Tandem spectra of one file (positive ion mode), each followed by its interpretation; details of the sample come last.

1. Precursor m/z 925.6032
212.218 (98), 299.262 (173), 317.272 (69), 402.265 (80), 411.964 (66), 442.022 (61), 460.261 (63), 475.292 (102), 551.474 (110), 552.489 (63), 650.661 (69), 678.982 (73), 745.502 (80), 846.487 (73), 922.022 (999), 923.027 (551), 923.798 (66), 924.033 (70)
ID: Best ion formula, uncertain: C54H85O12+. Another ion of the same compound would help confirm this. Some main peaks are unassigned, so the spectrum may be mixed. tR 474 s.

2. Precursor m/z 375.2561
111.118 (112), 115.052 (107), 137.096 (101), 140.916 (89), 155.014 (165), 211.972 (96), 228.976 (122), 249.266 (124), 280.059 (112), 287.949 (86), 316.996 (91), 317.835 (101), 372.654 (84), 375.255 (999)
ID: Best ion formula, uncertain: C23H35O4+. This scan alone may not settle the call. tR 387 s.

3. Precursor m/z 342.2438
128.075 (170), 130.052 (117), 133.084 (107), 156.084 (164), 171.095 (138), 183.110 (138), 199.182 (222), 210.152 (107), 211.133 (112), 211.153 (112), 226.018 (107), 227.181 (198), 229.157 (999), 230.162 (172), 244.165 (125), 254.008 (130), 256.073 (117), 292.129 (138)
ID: Best ion formula, uncertain: C22H32NO2+. Some main peaks are unassigned, so the spectrum may be mixed. tR 153 s.

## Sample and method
Species named by the depositors: Homo sapiens
Acquired on: maXis
Dataset: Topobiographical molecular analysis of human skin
